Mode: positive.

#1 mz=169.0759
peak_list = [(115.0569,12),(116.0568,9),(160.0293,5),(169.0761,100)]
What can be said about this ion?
The ion is C11H9N2+. This scan alone may not settle the call. Eluted at 2.6 min.

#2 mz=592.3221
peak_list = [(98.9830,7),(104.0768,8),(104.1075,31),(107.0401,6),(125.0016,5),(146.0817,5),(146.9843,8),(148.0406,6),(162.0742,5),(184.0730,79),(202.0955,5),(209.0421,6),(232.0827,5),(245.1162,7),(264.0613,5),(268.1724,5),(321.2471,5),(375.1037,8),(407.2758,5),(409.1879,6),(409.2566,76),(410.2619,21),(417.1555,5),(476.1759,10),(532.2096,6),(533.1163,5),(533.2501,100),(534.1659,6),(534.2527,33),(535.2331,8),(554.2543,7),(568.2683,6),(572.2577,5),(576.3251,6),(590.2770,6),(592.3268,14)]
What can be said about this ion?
Tentatively the lipid LPC 18:1;O3 (C26H52NO10P, [M+Na]+). Another ion of the same compound would help confirm this. Confidence 0.80. Eluted at 3.9 min.
Fragment ions: 592.3268 precursor; 533.2501 C23H43NaO10P+ (C3H9N lost); 232.0827 C9H14NO6+; 146.0817 C6H12NO3+; 104.1075 C5H14NO+

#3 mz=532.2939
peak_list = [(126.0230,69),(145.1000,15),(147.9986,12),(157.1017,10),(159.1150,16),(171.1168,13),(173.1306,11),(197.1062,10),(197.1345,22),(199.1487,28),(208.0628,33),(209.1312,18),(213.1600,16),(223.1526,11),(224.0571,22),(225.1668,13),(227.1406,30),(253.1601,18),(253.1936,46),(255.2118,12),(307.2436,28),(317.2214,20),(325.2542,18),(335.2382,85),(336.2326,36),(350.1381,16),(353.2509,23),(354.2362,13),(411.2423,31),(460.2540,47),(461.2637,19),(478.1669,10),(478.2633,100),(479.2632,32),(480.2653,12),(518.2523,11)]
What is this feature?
C26H46NO8S+; most likely C26H45NO8S as [M+H]+. No structure assigned. Likely class: Steroids and steroid derivatives. Confidence 0.87. Eluted at 4.0 min.
Fragment ions: 479.2632 C23H43O8S+ (C3H3N lost); 478.2633 C26H40NO5S+ (3 H2O lost); 460.2540 C26H38NO4S+ (H8O4 lost); 411.2423 C19H39O7S+; 253.1936 C19H25+; 225.1668 C14H25S+; 209.1312 C16H17+; 208.0628 C7H14NO4S+; 199.1487 C15H19+; 197.1345 C12H21S+; 171.1168 C13H15+; 157.1017 C12H13+; 145.1000 C11H13+; 126.0230 C2H8NO3S+
Candidates for C26H45NO8S [M+H]+, with the chance of each: 0.45 CC(CC(O)C(=O)NCCS(=O)(=O)O)C1CCC2C3C(O)CC4CC(O)CCC4(C)C3CC(O)C12C; 0.07 CC(CC(O)C(=O)NCCS(=O)(=O)O)C1CC(O)C2C3C(O)CC4CC(O)CCC4(C)C3CCC12C; 0.48 none of these

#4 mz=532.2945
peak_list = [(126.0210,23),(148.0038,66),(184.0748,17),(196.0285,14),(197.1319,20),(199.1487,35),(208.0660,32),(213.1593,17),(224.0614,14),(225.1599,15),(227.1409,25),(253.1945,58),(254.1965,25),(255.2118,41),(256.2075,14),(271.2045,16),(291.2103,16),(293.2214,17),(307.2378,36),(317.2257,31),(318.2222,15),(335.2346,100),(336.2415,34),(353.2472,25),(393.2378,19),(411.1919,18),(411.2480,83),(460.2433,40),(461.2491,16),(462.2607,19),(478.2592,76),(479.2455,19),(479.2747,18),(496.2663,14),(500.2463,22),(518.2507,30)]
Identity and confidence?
Ion formula probably C26H46NO8S+. Confidence 0.57. Eluted at 4.0 min.
Fragment ions: 479.2455 C26H39O6S+ (2 H2O + NH3 lost); 353.2472 C24H33O2+; 335.2346 C24H31O+; 317.2257 C24H29+; 291.2103 C22H27+; 271.2045 C19H27O+; 253.1945 C19H25+; 227.1409 C16H19O+; 199.1487 C15H19+; 197.1319 C15H17+; 196.0285 C5H10NO5S+; 126.0210 C2H8NO3S+

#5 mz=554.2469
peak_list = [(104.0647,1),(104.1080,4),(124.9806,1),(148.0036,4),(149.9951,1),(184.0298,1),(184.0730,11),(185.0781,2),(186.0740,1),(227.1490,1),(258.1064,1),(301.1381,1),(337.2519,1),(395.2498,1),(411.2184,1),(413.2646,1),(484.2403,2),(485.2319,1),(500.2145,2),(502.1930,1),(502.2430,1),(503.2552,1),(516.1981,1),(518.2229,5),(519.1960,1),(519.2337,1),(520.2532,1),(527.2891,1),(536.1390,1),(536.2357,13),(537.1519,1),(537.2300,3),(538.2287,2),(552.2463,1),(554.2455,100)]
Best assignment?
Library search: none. Formula: undetermined. Neutral losses: H2O to 536.2357, 3 H2O to 500.2145. Fragments with one fitting formula: 104.1080 C5H14NO+. Commonly read as 104.1080 (choline), though other structures fit. Eluted at 4.4 min.

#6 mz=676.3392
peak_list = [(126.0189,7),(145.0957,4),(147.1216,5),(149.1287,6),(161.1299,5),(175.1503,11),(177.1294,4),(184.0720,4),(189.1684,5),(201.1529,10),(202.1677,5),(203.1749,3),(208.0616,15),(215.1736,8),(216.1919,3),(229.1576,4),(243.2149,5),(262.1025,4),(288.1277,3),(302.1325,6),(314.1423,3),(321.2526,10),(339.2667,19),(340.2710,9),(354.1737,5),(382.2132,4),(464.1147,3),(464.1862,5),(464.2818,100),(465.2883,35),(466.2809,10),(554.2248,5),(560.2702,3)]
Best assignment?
C32H54NO12S+; most likely C32H53NO12S as [M+H]+. No structure assigned. Confidence 0.76. Eluted at 4.4 min.
Fragment ions: 554.2248 C23H40NO12S+; 339.2667 C24H35O+; 243.2149 C15H31S+; 208.0616 C10H10NO4+; 189.1684 C11H25S+; 175.1503 C10H23S+; 147.1216 C8H19S+; 126.0189 C5H4NO3+
Candidates for C32H53NO12S [M+H]+, with the chance of each: 0.19 CC(CCC(=O)NCCS(=O)(=O)O)C1CCC2C3C(O)CC4CC(OC5OC(C(=O)O)C(O)C(O)C5O)CCC4(C)C3CCC12C (in silico); 0.81 none of these

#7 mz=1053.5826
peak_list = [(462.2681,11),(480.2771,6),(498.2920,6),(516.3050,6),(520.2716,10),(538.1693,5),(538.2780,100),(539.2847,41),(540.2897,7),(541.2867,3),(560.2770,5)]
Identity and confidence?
The ion is C52H90N2NaO14S2+. Some main peaks are unassigned, so the spectrum may be mixed. Eluted at 4.4 min.

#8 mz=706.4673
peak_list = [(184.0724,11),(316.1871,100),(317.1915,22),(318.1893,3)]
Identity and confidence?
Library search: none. Tentative formulas, best first: C43H64NO7+ 0.14. Eluted at 4.5 min.

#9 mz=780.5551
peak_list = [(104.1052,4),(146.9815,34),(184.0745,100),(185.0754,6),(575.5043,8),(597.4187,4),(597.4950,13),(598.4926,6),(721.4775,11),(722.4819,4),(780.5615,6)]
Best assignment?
Ion formula probably C42H80NNaO8P+. Likely class: Glycerophospholipids. Confidence 0.62. Eluted at 5.1 min.
Fragment ions: 721.4775 C39H71NaO8P+ (C3H9N lost)

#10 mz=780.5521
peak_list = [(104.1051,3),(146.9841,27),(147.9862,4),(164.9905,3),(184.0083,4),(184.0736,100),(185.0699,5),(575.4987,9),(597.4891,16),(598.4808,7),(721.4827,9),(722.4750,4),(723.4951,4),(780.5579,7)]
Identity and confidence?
Ion formula probably C42H80NNaO8P+. Likely class: Glycerophospholipids. Confidence 0.62. Eluted at 5.1 min.
Fragment ions: 780.5579 precursor; 721.4827 C39H71NaO8P+ (C3H9N lost)

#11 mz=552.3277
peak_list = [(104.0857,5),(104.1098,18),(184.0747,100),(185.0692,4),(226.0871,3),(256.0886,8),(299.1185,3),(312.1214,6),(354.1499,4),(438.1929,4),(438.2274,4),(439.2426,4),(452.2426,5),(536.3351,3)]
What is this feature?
Tentatively the lipid LPC 18:2;O2 (C26H50NO9P, [M+H]+). Confidence 0.86. Eluted at 5.2 min.
Fragment ions: 452.2426 C20H39NO8P+; 438.2274 C19H37NO8P+; 312.1214 C11H23NO7P+

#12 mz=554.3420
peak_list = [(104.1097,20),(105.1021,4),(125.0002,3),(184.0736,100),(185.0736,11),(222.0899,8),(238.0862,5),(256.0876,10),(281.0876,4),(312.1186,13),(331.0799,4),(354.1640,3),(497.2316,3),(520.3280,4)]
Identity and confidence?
C26H53NO9P+; most likely C26H52NO9P as [M+H]+. No structure assigned. Likely class: Glycerophospholipids. Confidence 0.95. Eluted at 5.2 min.
Fragment ions: 312.1186 C11H23NO7P+; 238.0862 C15H12NO2+
Candidates for C26H52NO9P [M+H]+, with the chance of each: 0.24 CC(=O)OC(COCCCCCCCCCCCCCCCC(=O)O)COP(=O)([O-])OCC[N+](C)(C)C; 0.05 CCCCCCCCC1OC1CCCCCCCC(=O)OCC(COP(=O)([O-])OCC[N+](C)(C)C)OO (in silico); 0.71 none of these

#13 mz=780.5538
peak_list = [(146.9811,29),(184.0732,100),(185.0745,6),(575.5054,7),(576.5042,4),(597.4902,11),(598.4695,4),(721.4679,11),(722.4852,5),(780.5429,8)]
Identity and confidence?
Ion formula probably C42H80NNaO8P+. Likely class: Glycerophospholipids. Confidence 0.62. Eluted at 5.3 min.

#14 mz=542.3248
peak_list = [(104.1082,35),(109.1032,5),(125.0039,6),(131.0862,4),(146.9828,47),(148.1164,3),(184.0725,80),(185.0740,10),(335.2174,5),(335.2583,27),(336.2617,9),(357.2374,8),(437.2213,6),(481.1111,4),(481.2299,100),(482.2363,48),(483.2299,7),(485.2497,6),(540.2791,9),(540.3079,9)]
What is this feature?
The ion is C28H49NO7P+. Likely class: Glycerophospholipids. Confidence 0.99. Eluted at 5.5 min.
Fragment ions: 357.2374 C16H38O6P+; 335.2583 C21H35O3+; 104.1082 C5H14NO+

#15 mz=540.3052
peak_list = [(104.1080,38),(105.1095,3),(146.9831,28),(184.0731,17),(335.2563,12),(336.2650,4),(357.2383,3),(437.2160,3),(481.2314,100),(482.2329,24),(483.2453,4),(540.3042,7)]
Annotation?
C26H48NNaO7P+; most likely C26H48NO7P as [M+Na]+. No structure assigned. Likely class: Glycerophospholipids. Confidence 0.95. Eluted at 5.5 min.
Fragment ions: 540.3042 precursor; 483.2453 C23H41NaO7P+ (C3H7N lost); 481.2314 C23H39NaO7P+ (C3H9N lost); 104.1080 C5H14NO+

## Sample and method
Source given for the study: animalia
MS platform: maXis
Preparation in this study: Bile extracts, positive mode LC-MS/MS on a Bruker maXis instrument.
Method: positive mode LC-MS/MS, maXis
Material: bile
Dataset: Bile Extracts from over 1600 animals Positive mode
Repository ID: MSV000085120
